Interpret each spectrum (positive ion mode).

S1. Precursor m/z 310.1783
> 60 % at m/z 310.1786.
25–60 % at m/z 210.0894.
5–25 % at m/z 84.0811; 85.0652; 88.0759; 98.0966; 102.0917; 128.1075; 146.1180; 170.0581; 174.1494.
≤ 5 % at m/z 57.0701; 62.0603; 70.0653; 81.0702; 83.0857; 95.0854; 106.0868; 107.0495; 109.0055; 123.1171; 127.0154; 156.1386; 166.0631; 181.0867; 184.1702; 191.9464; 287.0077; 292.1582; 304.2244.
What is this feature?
Fragments with one fitting formula: 146.1180 C7H16NO2+, 102.0917 C5H12NO+, 84.0811 C5H10N+. Ranked ion formulas (unconfirmed): C13H29NO5P+ (97% of fragment height). tR 167 s. CE 40.

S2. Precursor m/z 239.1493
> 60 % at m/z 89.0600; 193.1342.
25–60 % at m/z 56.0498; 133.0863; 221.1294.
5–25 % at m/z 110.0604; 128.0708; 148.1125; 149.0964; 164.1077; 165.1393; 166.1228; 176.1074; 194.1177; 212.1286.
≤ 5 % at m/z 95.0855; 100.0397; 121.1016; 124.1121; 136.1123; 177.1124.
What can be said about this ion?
Fragments with one fitting formula: 133.0863 C6H13O3+, 89.0600 C4H9O2+, 56.0498 C3H6N+. The spectrum may be mixed. tR 168 s. CE 40.

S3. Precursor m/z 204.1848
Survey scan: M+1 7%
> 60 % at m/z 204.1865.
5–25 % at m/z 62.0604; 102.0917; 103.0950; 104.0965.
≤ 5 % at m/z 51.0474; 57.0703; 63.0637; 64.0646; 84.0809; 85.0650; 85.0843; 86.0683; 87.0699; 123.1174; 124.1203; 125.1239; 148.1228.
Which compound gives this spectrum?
Not annotated. tR 168 s. CE 40.

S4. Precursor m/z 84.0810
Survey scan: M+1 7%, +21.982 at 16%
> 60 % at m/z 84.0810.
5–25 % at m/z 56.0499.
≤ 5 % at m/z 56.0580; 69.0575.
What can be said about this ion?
Precursor loses C2H4 to 56.0499. Ion C5H10N+, likely [M+H]+ of C5H9N; structure open. Estimated probability 0.78. tR 168 s. CE 40.
Possible structures for C5H9N [M+H]+ (probability): Pentanenitrile, CCCCC#N, p=0.21 | 1-methyl-1-azaspiro[2.2]pentane, CN1CC12CC2, p=0.06 | 2-Methylbutyronitrile, CCC(C)C#N, p=0.05 | none of these, p=0.68

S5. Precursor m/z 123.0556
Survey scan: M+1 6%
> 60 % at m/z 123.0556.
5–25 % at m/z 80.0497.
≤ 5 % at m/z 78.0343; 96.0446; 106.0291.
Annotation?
Precursor loses HCN to 96.0446, HNCO to 80.0497, CH3NO to 78.0343. Likely Nicotinamide, NC(=O)c1cccnc1 or a close isomer (C6H6N2O, [M+H]+). Likely class: Pyridines and derivatives. Estimated probability 0.73. tR 169 s. CE 40.
Possible structures for C6H6N2O [M+H]+ (probability): Nicotinamide, NC(=O)c1cccnc1, p=0.45 | none of these, p=0.55

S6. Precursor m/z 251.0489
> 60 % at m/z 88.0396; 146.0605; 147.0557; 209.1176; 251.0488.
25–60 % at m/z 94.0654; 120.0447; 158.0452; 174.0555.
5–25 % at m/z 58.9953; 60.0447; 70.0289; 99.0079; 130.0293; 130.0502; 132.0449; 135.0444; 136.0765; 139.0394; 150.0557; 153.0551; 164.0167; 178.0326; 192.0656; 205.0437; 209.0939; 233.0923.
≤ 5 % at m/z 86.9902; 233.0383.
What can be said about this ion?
Fragments with one fitting formula: 139.0394 C7H7O3+, 94.0654 C6H8N+, 70.0289 C3H4NO+. The spectrum may be mixed. tR 169 s. CE 40.

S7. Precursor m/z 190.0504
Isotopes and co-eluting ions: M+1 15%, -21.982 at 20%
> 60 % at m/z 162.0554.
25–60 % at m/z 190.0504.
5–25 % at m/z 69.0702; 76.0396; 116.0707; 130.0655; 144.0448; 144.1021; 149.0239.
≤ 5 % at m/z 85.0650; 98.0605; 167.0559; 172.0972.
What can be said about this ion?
Precursor loses CO to 162.0554, CH2O2 to 144.0448. Best ion formula, uncertain: C10H8NO3+. Estimated probability 0.51. tR 169 s. CE 40.
Possible structures for C10H7NO3 [M+H]+ (probability): Kynurenic acid, O=C(O)c1cc(=O)c2ccccc2[nH]1, p=0.17 | none of these, p=0.83

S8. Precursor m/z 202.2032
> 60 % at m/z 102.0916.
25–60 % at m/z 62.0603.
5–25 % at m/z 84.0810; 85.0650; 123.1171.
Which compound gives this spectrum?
Unassigned. The spectrum may be mixed. tR 169 s. CE 40.

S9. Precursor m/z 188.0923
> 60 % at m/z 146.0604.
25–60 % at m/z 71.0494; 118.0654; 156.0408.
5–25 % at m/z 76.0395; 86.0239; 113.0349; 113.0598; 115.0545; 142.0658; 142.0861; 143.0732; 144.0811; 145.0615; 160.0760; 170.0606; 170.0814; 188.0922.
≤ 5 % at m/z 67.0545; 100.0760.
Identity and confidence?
Best ion formula, uncertain: C8H14NO4+. The spectrum may be mixed. tR 169 s. CE 40.

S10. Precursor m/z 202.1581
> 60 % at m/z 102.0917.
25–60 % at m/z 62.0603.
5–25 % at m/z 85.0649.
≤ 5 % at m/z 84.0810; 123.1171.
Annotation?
No annotation. The spectrum may be mixed. tR 169 s. CE 40.

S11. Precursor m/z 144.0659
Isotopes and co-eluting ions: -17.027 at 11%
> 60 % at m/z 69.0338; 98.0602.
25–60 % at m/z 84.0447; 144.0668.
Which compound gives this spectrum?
Precursor loses CH2O2 to 98.0602, C2H4O2 to 84.0447, C2H5NO2 to 69.0338. Ion C6H10NO3+, likely [M+H]+ of C6H9NO3; structure open. Estimated probability 0.79. tR 169 s. CE 40.
Possible structures for C6H9NO3 [M+H]+ (probability): 2-Butenoylglycine, CC=CC(=O)NCC(=O)O, p=0.06 | O=C1CCNC(C(=O)O)C1, p=0.04 | none of these, p=0.90

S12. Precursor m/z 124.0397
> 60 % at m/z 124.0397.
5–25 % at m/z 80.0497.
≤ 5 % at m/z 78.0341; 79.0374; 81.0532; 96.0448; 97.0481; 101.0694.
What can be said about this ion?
Precursor loses CO to 96.0448, CO2 to 80.0497, CH2O2 to 78.0341. [M+H]+ of C6H5NO2, probably nicotinic acid, O=C(O)c1cccnc1. Estimated probability 0.87. The spectrum may be mixed. tR 170 s. CE 40.
Possible structures for C6H5NO2 [M+H]+ (probability): nicotinic acid, O=C(O)c1cccnc1, p=0.87 | none of these, p=0.13

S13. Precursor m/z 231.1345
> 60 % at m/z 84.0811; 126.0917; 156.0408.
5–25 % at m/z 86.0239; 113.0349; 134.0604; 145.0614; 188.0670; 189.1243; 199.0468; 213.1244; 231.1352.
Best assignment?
Best ion formula, uncertain: C10H19N2O4+. This spectrum alone may not be enough to confirm it. Estimated probability 0.81. The spectrum may be mixed. tR 170 s. CE 40.
Possible structures for C10H18N2O4 [M+H]+ (probability): N,N'-Diacetyl-lysine, CC(=O)NCCCCC(NC(C)=O)C(=O)O, p=0.54 | none of these, p=0.46

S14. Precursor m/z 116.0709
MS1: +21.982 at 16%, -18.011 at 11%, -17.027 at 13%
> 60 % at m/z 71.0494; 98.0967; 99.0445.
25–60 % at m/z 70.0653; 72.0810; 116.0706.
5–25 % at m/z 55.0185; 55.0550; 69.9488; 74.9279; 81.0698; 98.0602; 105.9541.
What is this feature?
Precursor loses NH3 to 99.0445, CO2 to 72.0810, CH3NO to 71.0494, CH2O2 to 70.0653. Ion C5H10NO2+, likely [M+H]+ of C5H9NO2; structure open. Estimated probability 0.88. tR 171 s. CE 40.
Possible structures for C5H9NO2 [M+H]+ (probability): Proline, O=C(O)C1CCCN1, p=0.16 | 2-iminopentanoic acid, CCCC(=N)C(=O)O, p=0.07 | 2-imino-3-methylbutanoic acid, CC(C)C(=N)C(=O)O, p=0.07 | none of these, p=0.70

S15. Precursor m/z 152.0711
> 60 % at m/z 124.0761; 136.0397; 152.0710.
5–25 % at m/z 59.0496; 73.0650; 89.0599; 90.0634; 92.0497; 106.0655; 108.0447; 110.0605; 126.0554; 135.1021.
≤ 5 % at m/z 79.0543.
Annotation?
Precursor loses CO to 124.0761. Ion C8H10NO2+, likely [M+H]+ of C8H9NO2; structure open. Estimated probability 0.74. The spectrum may be mixed. tR 171 s. CE 40.

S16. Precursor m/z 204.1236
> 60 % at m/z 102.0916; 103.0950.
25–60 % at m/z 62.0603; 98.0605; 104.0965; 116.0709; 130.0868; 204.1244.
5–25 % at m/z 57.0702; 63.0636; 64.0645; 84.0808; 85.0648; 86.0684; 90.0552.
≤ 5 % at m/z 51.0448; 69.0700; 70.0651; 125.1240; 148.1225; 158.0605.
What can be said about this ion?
Best ion formula, uncertain: C9H18NO4+. Estimated probability 0.73. The spectrum may be mixed. tR 171 s. CE 40.

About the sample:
MS platform: Thermo Q Exactive HF-X Orbitrap
Preparation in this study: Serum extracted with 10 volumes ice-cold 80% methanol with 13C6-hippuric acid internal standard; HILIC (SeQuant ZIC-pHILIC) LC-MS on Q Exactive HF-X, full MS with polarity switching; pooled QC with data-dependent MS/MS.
Run type: pooled QC
Method: positive ion data-dependent MS/MS
This injection: material: Blood (serum); chromatography: HILIC; SeQuant ZIC- pHILIC (150 x 2.1mm,5um)
Dataset: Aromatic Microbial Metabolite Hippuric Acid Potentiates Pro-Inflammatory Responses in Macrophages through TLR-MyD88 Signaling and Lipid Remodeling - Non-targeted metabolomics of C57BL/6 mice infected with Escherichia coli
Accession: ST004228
